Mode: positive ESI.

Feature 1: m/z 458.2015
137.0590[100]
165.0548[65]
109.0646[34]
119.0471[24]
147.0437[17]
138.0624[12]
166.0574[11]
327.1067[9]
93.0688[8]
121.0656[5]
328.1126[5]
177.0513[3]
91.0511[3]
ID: Best ion formula, uncertain: C21H32NO10+. Confidence 0.55. Observed at 246 s.
Annotated peaks: 327.1067 C15H19O8+; 165.0548 C9H9O3+; 147.0437 C9H7O2+; 137.0590 C8H9O2+; 121.0656 C8H9O+; 109.0646 C7H9O+; 93.0688 C7H9+
Chance of each structure for C21H28O10 [M+NH4]+: COc1cc(C(O)C(CO)Oc2c(OC)cc(C(O)C(O)CO)cc2OC)ccc1O 13%; none of these 87%

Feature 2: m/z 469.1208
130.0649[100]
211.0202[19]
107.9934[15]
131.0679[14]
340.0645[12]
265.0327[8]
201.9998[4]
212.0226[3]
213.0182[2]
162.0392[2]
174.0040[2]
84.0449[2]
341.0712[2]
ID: Small ions: 130.0649 C9H8N+. Often a marker: 130.0649 (indole methylene); isomers are possible. Observed at 241 s.

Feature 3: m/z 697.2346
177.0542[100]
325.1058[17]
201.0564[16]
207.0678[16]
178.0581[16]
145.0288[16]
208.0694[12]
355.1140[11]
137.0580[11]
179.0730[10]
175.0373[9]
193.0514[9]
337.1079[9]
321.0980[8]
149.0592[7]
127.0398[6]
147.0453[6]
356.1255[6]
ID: C32H41O17+; most likely C32H40O17 as [M+H]+. No structure assigned. This scan alone may not settle the call. Confidence 0.72. Observed at 250 s.
Annotated peaks: 337.1079 C20H17O5+; 325.1058 C19H17O5+; 321.0980 C16H17O7+; 177.0542 C10H9O3+; 149.0592 C9H9O2+; 145.0288 C9H5O2+; 127.0398 C6H7O3+

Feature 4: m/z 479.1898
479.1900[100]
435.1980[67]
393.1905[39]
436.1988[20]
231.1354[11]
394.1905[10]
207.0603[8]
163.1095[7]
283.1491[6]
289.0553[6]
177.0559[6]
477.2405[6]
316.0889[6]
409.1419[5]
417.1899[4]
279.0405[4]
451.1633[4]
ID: C22H32NaO10+; most likely C22H32O10 as [M+Na]+. No structure assigned. This scan alone may not settle the call. Confidence 0.89. Observed at 259 s.
Annotated peaks: 479.1900 C22H32NaO10+ (precursor); 435.1980 C21H32NaO8+ loss of CO2; 417.1899 C21H30NaO7+ loss of CH2O3; 393.1905 C21H29O7+ loss of CH3NaO3; 289.0553 C11H13O9+; 231.1354 C13H20NaO2+; 163.1095 C9H16NaO+
Chance of each structure for C22H32O10 [M+Na]+: CC1=CC(=O)CC(C)(C)C1C=CC(C)OC1OC(COC(=O)CC(=O)O)C(O)C(O)C1O (in silico) 15%; none of these 85%

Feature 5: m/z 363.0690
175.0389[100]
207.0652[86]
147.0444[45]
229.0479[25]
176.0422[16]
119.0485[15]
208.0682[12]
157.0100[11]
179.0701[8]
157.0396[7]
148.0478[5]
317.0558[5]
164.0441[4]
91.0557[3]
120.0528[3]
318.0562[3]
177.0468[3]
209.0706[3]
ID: [M+Na]+ of C15H16O9, probably Sinapoyl malate, COc1cc(C=CC(=O)OC(CC(=O)O)C(=O)O)cc(OC)c1O. Class: Cinnamic acids and derivatives. Confidence 0.73. Observed at 228 s.
Annotated peaks: 229.0479 C11H10NaO4+; 207.0652 C11H11O4+; 179.0701 C10H11O3+; 175.0389 C10H7O3+; 157.0100 C4H6NaO5+; 147.0444 C9H7O2+ coumaroyl acylium; 119.0485 C8H7O+
Chance of each structure for C15H16O9 [M+Na]+: Sinapoyl malate, COc1cc(C=CC(=O)OC(CC(=O)O)C(=O)O)cc(OC)c1O 73%; COc1cc(C=CC(=O)OC(=O)C(O)CC(=O)O)cc(OC)c1O 6%; none of these 21%

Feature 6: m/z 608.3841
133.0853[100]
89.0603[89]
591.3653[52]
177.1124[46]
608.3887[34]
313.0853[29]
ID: [M+NH4]+ of C26H54O14, probably HO-PEG13-OH, OCCOCCOCCOCCOCCOCCOCCOCCOCCOCCOCCOCCOCCO. Class: Organooxygen compounds. Confidence 0.75. Observed at 235 s.
Annotated peaks: 608.3887 C26H58NO14+ (precursor); 177.1124 C8H17O4+; 133.0853 C6H13O3+; 89.0603 C4H9O2+
Chance of each structure for C26H54O14 [M+NH4]+: HO-PEG13-OH, OCCOCCOCCOCCOCCOCCOCCOCCOCCOCCOCCOCCOCCO 75%; none of these 25%

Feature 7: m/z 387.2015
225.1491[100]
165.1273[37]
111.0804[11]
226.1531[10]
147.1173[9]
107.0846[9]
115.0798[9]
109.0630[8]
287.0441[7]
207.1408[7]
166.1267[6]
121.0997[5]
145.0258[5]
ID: C19H31O8+; most likely C19H30O8 as [M+H]+. No structure assigned. Confidence 0.73. Observed at 225 s.
Annotated peaks: 225.1491 C13H21O3+; 165.1273 C11H17O+; 147.1173 C11H15+; 111.0804 C7H11O+; 107.0846 C8H11+
Chance of each structure for C19H30O8 [M+H]+: CC(=O)C=CC1C2(C)COC1(C)CC(OC1OC(CO)C(O)C(O)C1O)C2 8%; CC(=O)C=C(O)C1=C(C)CC(OC2OC(CO)C(O)C(O)C2O)CC1(C)C 7%; none of these 85%

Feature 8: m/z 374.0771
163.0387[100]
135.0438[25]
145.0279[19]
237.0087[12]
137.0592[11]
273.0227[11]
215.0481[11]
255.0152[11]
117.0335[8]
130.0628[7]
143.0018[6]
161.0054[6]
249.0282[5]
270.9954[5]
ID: No annotation. Observed at 58 s.

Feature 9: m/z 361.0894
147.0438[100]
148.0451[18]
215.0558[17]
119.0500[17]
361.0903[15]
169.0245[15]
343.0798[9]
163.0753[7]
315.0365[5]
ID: Likely O=C(C=Cc1ccc(O)cc1)OC1CC(O)(C(=O)O)CC(O)C1O or a close isomer (C16H18O8, [M+Na]+). Class: Organooxygen compounds. Confidence 0.84. Observed at 94 s.
Annotated peaks: 361.0903 C16H18NaO8+ (precursor); 343.0798 C16H16NaO7+ loss of H2O; 215.0558 C9H11O6+; 163.0753 C10H11O2+; 147.0438 C9H7O2+; 119.0500 C8H7O+
Chance of each structure for C16H18O8 [M+Na]+: O=C(C=Cc1ccc(O)cc1)OC1CC(O)(C(=O)O)CC(O)C1O 20%; 4-P-Coumaroylquinic acid, O=C(C=Cc1ccc(O)cc1)OC1C(O)CC(O)(C(=O)O)CC1O 11%; O=C(C=Cc1ccc(O)cc1)OC(=O)C1(O)CC(O)C(O)C(O)C1 4%; none of these 65%

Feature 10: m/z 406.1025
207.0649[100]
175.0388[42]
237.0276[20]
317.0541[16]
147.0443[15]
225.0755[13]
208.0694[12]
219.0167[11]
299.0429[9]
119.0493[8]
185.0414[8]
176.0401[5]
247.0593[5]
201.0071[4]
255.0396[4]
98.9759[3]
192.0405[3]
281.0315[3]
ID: No annotation. Observed at 188 s.

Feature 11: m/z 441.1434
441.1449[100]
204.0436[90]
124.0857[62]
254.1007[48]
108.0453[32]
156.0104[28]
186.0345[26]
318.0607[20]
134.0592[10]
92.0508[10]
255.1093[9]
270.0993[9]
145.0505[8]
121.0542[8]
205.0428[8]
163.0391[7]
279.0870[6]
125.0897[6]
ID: [M+H]+ of C18H24N4O7S, probably Cc1cc(C)nc(NS(=O)(=O)c2ccc(NC3OC(CO)C(O)C(O)C3O)cc2)n1. Class: Benzene and substituted derivatives. Confidence 0.73. Observed at 64 s.
Annotated peaks: 441.1449 C18H25N4O7S+ (precursor); 318.0607 C15H12NO7+; 255.1093 C10H15N4O4+; 205.0428 C10H9N2OS+; 163.0391 C9H7O3+; 156.0104 C6H6NO2S+; 145.0505 C7H5N4+; 134.0592 C8H8NO+
Chance of each structure for C18H24N4O7S [M+H]+: Cc1cc(C)nc(NS(=O)(=O)c2ccc(NC3OC(CO)C(O)C(O)C3O)cc2)n1 73%; none of these 27%

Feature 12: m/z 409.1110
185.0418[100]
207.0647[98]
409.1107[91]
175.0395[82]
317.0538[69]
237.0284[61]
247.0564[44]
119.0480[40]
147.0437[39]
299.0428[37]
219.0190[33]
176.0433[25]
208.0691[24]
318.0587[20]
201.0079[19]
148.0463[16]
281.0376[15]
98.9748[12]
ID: C17H22NaO10+; most likely C17H22O10 as [M+Na]+. No structure assigned. Observed at 187 s.

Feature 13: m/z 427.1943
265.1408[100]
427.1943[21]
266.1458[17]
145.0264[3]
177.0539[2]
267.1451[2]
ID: Best ion formula, uncertain: C19H32NaO9+. This scan alone may not settle the call. Confidence 0.85. Observed at 226 s.
Annotated peaks: 427.1943 C19H32NaO9+ (precursor); 265.1408 C13H22NaO4+

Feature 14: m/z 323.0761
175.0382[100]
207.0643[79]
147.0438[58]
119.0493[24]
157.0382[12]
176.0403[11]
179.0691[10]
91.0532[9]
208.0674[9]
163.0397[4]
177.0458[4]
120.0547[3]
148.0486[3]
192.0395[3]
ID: C15H15O8+; most likely C15H14O8 as [M+H]+. No structure assigned. Class: Cinnamic acids and derivatives. Confidence 0.81. Observed at 230 s.
Annotated peaks: 207.0643 C11H11O4+; 175.0382 C10H7O3+; 163.0397 C9H7O3+; 147.0438 C9H7O2+; 119.0493 C8H7O+; 91.0532 C7H7+

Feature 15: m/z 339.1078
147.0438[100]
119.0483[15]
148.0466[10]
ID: Tentatively 4-P-Coumaroylquinic acid, O=C(C=Cc1ccc(O)cc1)OC1C(O)CC(O)(C(=O)O)CC1O or a related isomer (C16H18O8, [M+H]+). Confidence 0.58. Observed at 93 s.
Annotated peaks: 147.0438 C9H7O2+; 119.0483 C8H7O+
Chance of each structure for C16H18O8 [M+H]+: O=C(C=Cc1ccc(O)cc1)OC1CC(O)(C(=O)O)CC(O)C1O 30%; 4-P-Coumaroylquinic acid, O=C(C=Cc1ccc(O)cc1)OC1C(O)CC(O)(C(=O)O)CC1O 12%; none of these 58%

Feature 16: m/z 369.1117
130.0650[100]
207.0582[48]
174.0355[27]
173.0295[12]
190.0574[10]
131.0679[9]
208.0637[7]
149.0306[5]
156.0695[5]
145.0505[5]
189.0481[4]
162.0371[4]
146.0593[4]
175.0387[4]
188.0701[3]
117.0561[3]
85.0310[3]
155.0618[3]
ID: [M+H]+ of C16H20N2O6S, probably 3-Indolylmethyldesulfoglucosinolate, OCC1OC(SC(Cc2c[nH]c3ccccc23)=NO)C(O)C(O)C1O. Confidence 0.76. Observed at 62 s.
Annotated peaks: 207.0582 C10H11N2OS+; 189.0481 C10H9N2S+; 173.0295 C10H7NS+•; 162.0371 C9H8NS+; 146.0593 C9H8NO+; 130.0650 C9H8N+ indolylmethyl (quinolinium)
Chance of each structure for C16H20N2O6S [M+H]+: 3-Indolylmethyldesulfoglucosinolate, OCC1OC(SC(Cc2c[nH]c3ccccc23)=NO)C(O)C(O)C1O 76%; none of these 24%

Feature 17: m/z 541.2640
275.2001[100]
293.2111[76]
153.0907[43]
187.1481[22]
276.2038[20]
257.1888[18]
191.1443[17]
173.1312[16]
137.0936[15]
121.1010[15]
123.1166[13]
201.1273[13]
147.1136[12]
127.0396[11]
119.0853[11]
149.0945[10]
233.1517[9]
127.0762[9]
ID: C27H41O11+; most likely C27H40O11 as [M+H]+. No structure assigned. Confidence 0.77. Observed at 280 s.
Annotated peaks: 293.2111 C18H29O3+; 275.2001 C18H27O2+; 257.1888 C18H25O+; 201.1273 C14H17O+; 187.1481 C14H19+; 153.0907 C9H13O2+; 127.0396 C6H7O3+; 123.1166 C9H15+; 121.1010 C9H13+; 119.0853 C9H11+

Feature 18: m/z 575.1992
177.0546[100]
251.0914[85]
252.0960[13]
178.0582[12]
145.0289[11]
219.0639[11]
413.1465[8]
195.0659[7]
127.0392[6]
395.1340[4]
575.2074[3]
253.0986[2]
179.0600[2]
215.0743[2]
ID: Best ion formula, uncertain: C25H35O15+. Confidence 0.51. Observed at 233 s.
Annotated peaks: 251.0914 C13H15O5+; 195.0659 C10H11O4+; 177.0546 C10H9O3+; 145.0289 C9H5O2+; 127.0392 C6H7O3+

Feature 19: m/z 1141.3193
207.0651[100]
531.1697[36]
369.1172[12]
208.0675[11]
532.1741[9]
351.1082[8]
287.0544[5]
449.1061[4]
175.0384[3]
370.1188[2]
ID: Tentatively COc1cc(C=CC(=O)OC2C(OC3C(Oc4c(-c5ccc(O)cc5)oc5cc(OC6OC(CO)C(OC7OC(CO)C(O)C(O)C7O)C(O)C6O)cc(O)c5c4=O)OC(CO)C(O)C3O)OC(CO)C(O)C2O)cc(OC)c1O or a related isomer (C50H60O30, [M+H]+). Confidence 0.50. Observed at 197 s.
Annotated peaks: 449.1061 C21H21O11+; 369.1172 C17H21O9+; 351.1082 C17H19O8+; 287.0544 C15H11O6+; 207.0651 C11H11O4+

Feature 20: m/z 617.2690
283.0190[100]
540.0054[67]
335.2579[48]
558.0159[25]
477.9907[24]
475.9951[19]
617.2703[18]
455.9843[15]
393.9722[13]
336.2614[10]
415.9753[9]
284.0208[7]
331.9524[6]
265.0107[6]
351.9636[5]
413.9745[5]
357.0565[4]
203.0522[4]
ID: C27H47NaO12P+; most likely C27H47O12P as [M+Na]+. No structure assigned. Observed at 373 s.

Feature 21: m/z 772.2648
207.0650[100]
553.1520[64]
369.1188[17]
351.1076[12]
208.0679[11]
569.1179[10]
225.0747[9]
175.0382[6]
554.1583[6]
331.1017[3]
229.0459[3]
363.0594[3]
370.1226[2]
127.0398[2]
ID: C34H46NO19+; most likely C34H42O19 as [M+NH4]+. No structure assigned. Class: Cinnamic acids and derivatives. Confidence 0.98. Observed at 263 s.
Annotated peaks: 553.1520 C25H29O14+; 369.1188 C17H21O9+; 351.1076 C17H19O8+; 225.0747 C11H13O5+; 207.0650 C11H11O4+; 175.0382 C10H7O3+
Chance of each structure for C34H42O19 [M+NH4]+: 3',6-Disinapoylsucrose, COc1cc(C=CC(=O)OCC2OC(OC3(CO)OC(CO)C(O)C3OC(=O)C=Cc3cc(OC)c(O)c(OC)c3)C(O)C(O)C2O)cc(OC)c1O 7%; Sibiricose A4, COc1cc(C=CC(=O)OC2C(CO)OC(OC3(CO)OC(CO)C(O)C3OC(=O)C=Cc3cc(OC)c(O)c(OC)c3)C(O)C2O)cc(OC)c1O 6%; COc1cc(C=CC(=O)OCC2OC(CO)(OC3OC(CO)C(O)C(OC(=O)C=Cc4cc(OC)c(O)c(OC)c4)C3O)C(O)C2O)cc(OC)c1O 5%; 1,2-Disinapoylgentiobiose, COc1cc(C=CC(=O)OC2OC(COC3OC(CO)C(O)C(O)C3O)C(O)C(O)C2OC(=O)C=Cc2cc(OC)c(O)c(OC)c2)cc(OC)c1O 4%; COc1cc(C=CC(=O)OC2C(OC3(CO)OC(CO)C(O)C3OC(=O)C=Cc3cc(OC)c(O)c(OC)c3)OC(CO)C(O)C2O)cc(OC)c1O 4%; none of these 74%

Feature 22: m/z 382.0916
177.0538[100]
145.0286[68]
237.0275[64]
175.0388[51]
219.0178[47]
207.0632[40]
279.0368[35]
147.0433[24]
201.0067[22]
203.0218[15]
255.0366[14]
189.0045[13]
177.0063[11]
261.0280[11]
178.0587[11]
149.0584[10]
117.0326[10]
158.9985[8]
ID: Tentative formulas, best first: C12H20N3O9S+, score 0.22. Observed at 256 s.

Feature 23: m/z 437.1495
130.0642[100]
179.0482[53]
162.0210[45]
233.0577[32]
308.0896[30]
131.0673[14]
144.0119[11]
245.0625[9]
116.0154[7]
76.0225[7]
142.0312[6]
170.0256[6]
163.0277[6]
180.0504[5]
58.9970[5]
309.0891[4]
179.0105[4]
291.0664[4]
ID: Tentatively O=C(O)CNC(=O)C(CS)NC(=O)CCC(NCc1c[nH]c2ccccc12)C(=O)O or a related isomer (C19H24N4O6S, [M+H]+). Class: Carboxylic acids and derivatives. Confidence 0.61. Observed at 216 s.
Annotated peaks: 309.0891 C14H17N2O4S+; 308.0896 C10H18N3O6S+; 245.0625 C14H13O2S+; 144.0119 C5H6NO2S+; 142.0312 C6H8NOS+; 130.0642 C9H8N+
Chance of each structure for C19H24N4O6S [M+H]+: O=C(O)CNC(=O)C(CS)NC(=O)CCC(NCc1c[nH]c2ccccc12)C(=O)O 20%; NC(CCC(=O)NC(CSCc1c[nH]c2ccccc12)C(=O)NCC(=O)O)C(=O)O 5%; none of these 75%

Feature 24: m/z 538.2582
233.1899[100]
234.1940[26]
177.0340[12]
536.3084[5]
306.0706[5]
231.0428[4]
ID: Tentative formulas, best first: C26H40N3O7S+, score 0.16. Observed at 317 s.

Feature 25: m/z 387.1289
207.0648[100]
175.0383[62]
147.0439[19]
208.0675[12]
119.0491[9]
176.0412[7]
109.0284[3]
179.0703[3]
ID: Likely Sinapoylhexoside, COc1cc(C=CC(=O)OC2OC(CO)C(O)C(O)C2O)cc(OC)c1O or a close isomer (C17H22O10, [M+H]+). Class: Cinnamic acids and derivatives. Confidence 0.78. Observed at 175 s.
Annotated peaks: 207.0648 C11H11O4+; 175.0383 C10H7O3+; 147.0439 C9H7O2+; 119.0491 C8H7O+
Chance of each structure for C17H22O10 [M+H]+: COc1cc(C=CC(=O)OCC2OC(O)C(O)C(O)C2O)cc(OC)c1O 11%; Sinapoylhexoside, COc1cc(C=CC(=O)OC2OC(CO)C(O)C(O)C2O)cc(OC)c1O 10%; none of these 79%

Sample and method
Source given for the study: food metagenome
Instrument: maXis
Material: napa cabbage
Method: dilution 1x
Project: GFOP - subsets - Qemistree
